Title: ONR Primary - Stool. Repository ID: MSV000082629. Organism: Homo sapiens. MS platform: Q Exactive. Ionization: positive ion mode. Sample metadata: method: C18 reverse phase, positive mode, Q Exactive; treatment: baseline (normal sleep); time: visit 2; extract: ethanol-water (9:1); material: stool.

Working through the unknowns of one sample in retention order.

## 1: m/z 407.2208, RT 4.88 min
263.0814:999
309.0862:670
389.2140:451
281.0913:441
81.0700:425 C6H9+
95.0856:372 C7H11+
69.0701:367 C5H9+
157.1015:343 C12H13+
245.1545:339
253.1236:313
119.0857:309 C9H11+
259.1701:288 C17H23O2+
107.0859:283 C8H11+
133.1014:264 C10H13+
145.1015:252 C11H13+
201.1282:247 C14H17O+
93.0700:240 C7H9+
159.1175:226 C12H15+
362.1512:226
143.0861:221 C11H11+
111.0804:217 C7H11O+
81.0337:211 C5H5O+
105.0701:208 C8H9+
67.0546:204 C5H7+
83.0857:203 C6H11+
99.0806:197 C6H11O+
109.1014:196 C8H13+
287.1432:196 C21H19O+
95.0492:194 C6H7O+
173.1321:192 C13H17+
389.2695:192
135.1168:124 C10H15+
347.1651:123 C23H23O3+
121.1013:122 C9H13+
173.0965:119 C12H13O+
97.1013:112 C7H13+
ID: Ion formula probably C26H31O4+. (p = 0.55)

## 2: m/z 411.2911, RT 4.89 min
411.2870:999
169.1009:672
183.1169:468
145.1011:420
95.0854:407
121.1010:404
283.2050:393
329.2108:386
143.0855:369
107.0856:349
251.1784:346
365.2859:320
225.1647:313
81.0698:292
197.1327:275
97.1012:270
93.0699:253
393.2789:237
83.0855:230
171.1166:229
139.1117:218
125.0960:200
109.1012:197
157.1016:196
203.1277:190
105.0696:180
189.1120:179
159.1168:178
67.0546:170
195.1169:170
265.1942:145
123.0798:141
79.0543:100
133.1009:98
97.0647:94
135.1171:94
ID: Neutral losses: CH2O2 to 365.2859. Low-mass fragments fit 171.1166 C13H15+, 169.1009 C13H13+, 159.1168 C12H15+, 157.1016 C12H13+, 145.1011 C11H13+, 143.0855 C11H11+, 139.1117 C9H15O+, 135.1171 C10H15+, 133.1009 C10H13+, 125.0960 C8H13O+, 121.1010 C9H13+, 109.1012 C8H13+, 107.0856 C8H11+, 105.0696 C8H9+, 97.1012 C7H13+, 97.0647 C6H9O+, 95.0854 C7H11+, 93.0699 C7H9+, 83.0855 C6H11+, 81.0698 C6H9+, 79.0543 C6H7+, 67.0546 C5H7+.

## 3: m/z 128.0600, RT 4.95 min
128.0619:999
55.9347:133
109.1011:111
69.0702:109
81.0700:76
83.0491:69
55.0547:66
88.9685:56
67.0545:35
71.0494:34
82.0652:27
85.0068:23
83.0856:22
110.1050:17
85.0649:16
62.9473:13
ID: Low-mass fragments fit 82.0652 C5H8N+, 71.0494 C4H7O+, 67.0545 C5H7+, 55.0547 C4H7+.

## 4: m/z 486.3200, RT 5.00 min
148.0603:999 C5H10NO4+
130.0499:432 C5H8NO3+
486.3232:337 C29H44NO5+ precursor
339.2684:281 C24H35O+
321.2572:257 C24H33+
84.0445:173 C4H6NO+
102.0549:167 C4H8NO2+
215.1793:155 C16H23+
135.1166:154 C10H15+
107.0854:147 C8H11+
81.0699:134 C6H9+
360.1995:130
211.1473:117 C16H19+
119.0854:115 C9H11+
95.0855:113 C7H11+
147.1170:112 C11H15+
133.1012:111 C10H13+
121.1008:109 C9H13+
159.1167:103 C12H15+
225.1640:99 C17H21+
161.1324:99 C12H17+
229.1589:93 C16H21O+
109.1014:92 C8H13+
149.1325:85 C11H17+
145.1011:85 C11H13+
185.1325:72 C14H17+
93.0699:71 C7H9+
105.0699:70 C8H9+
213.1637:70 C16H21+
173.1323:64 C13H17+
83.0856:61 C6H11+
201.1635:58 C15H21+
125.0962:58 C8H13O+
131.0851:55 C10H11+
187.1482:53 C14H19+
297.2214:52 C21H29O+
ID: Likely Glu-DCA, CC(CCC(=O)NC(CCC(=O)O)C(=O)O)C1CCC2C3CCC4CC(O)CCC4(C)C3CC(O)C12C or a close isomer (C29H47NO7, [M+H-2H2O]+). Class: Steroids and steroid derivatives. (p = 0.79).
Possible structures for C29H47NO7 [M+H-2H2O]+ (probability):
  0.31 Glu-DCA, CC(CCC(=O)NC(CCC(=O)O)C(=O)O)C1CCC2C3CCC4CC(O)CCC4(C)C3CC(O)C12C
  0.20 Glutamate conjugated chenodeoxycholic acid, CC(CCC(=O)NC(CCC(=O)O)C(=O)O)C1CCC2C3C(O)CC4CC(O)CCC4(C)C3CCC12C
  0.49 other

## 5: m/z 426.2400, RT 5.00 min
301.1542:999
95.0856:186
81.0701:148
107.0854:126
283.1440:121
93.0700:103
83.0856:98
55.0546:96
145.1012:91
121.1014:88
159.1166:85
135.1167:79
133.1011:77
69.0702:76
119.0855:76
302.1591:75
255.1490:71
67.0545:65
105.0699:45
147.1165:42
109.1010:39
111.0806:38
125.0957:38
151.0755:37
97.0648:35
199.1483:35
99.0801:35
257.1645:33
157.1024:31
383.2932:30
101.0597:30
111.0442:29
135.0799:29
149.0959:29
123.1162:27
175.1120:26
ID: Low-mass fragments fit 159.1166 C12H15+, 145.1012 C11H13+, 135.1167 C10H15+, 133.1011 C10H13+, 121.1014 C9H13+, 119.0855 C9H11+, 107.0854 C8H11+, 95.0856 C7H11+, 93.0700 C7H9+, 83.0856 C6H11+, 81.0701 C6H9+, 69.0702 C5H9+, 67.0545 C5H7+, 55.0546 C4H7+.

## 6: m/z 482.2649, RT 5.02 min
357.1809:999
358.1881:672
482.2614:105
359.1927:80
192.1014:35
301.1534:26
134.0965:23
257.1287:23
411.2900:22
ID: Formula candidates: C27H36N3O5+ (88% of fragment height).

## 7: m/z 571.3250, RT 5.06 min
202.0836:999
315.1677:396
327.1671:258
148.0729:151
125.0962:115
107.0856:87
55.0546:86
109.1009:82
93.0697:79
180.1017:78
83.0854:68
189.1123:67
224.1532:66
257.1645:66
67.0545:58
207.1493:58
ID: Low-mass fragments fit 125.0962 C8H13O+, 109.1009 C8H13+, 107.0856 C8H11+, 93.0697 C7H9+, 83.0854 C6H11+, 67.0545 C5H7+, 55.0546 C4H7+. Formula candidates: C32H44N4NaO4+ (100% of fragment height).

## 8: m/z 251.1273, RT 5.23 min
209.1171:999 C12H17O3+
95.0856:222 C7H11+
81.0700:154 C6H9+
109.1012:127 C8H13+
67.0545:124 C5H7+
107.0855:118 C8H11+
57.0703:106 C4H9+
93.0699:97 C7H9+
135.1170:82 C10H15+
153.0545:80 C8H9O3+
71.0859:72 C5H11+
165.1264:63 C11H17O+
210.1207:49
69.0703:48 C5H9+
147.1169:48 C11H15+
121.1011:46 C9H13+
139.0391:44 C7H7O3+
55.0547:42 C4H7+
149.0959:41 C10H13O+
233.1532:40
79.0543:37
229.0748:37
99.0441:34
163.1124:34
205.1215:33
109.0646:32
123.0803:32
127.1116:31
149.1325:30
99.0805:30
119.0854:30
111.0809:29
133.1009:28
215.1784:28
159.1158:26
135.0811:25
ID: Ion formula probably C14H19O4+. The call may need more than this one scan. (p = 0.62)
